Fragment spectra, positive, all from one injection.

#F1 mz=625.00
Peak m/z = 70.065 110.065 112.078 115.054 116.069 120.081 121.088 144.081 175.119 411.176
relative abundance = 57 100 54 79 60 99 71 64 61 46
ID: Reads as inorganic or metal-containing ion. This scan alone may not settle the call. Retention 2.5 min.

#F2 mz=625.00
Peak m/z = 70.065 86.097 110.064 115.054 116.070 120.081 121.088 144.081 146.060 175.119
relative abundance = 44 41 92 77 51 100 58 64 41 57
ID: Reads as inorganic or metal-containing ion. This scan alone may not settle the call. Retention 2.5 min.

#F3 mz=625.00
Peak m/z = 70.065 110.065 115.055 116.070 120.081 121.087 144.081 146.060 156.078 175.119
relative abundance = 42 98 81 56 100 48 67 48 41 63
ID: Reads as inorganic or metal-containing ion. This scan alone may not settle the call. Retention 2.5 min.

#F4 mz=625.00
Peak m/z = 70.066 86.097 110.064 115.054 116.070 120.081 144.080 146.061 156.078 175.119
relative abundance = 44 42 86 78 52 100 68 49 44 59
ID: Reads as inorganic or metal-containing ion. This scan alone may not settle the call. Retention 2.5 min.

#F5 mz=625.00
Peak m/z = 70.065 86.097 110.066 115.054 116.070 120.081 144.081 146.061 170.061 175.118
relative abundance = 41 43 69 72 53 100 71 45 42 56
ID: Reads as inorganic or metal-containing ion. This scan alone may not settle the call. Retention 2.5 min.

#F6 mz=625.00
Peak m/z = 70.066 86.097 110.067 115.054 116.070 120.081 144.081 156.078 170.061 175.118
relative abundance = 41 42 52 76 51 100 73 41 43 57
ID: Reads as inorganic or metal-containing ion. This scan alone may not settle the call. Retention 2.6 min.

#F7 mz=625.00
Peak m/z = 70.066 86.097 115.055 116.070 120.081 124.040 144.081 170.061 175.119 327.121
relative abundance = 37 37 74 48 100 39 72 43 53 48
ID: Reads as inorganic or metal-containing ion. This scan alone may not settle the call. Retention 2.6 min.

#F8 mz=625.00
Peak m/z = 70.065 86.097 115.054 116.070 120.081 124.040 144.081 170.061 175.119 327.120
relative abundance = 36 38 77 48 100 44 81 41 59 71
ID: Reads as inorganic or metal-containing ion. This scan alone may not settle the call. Retention 2.6 min.

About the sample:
Source given for the study: cover crops
Run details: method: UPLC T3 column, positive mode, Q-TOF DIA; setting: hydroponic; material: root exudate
Project: CoverCrop RootExudates LCMS/MS DIA
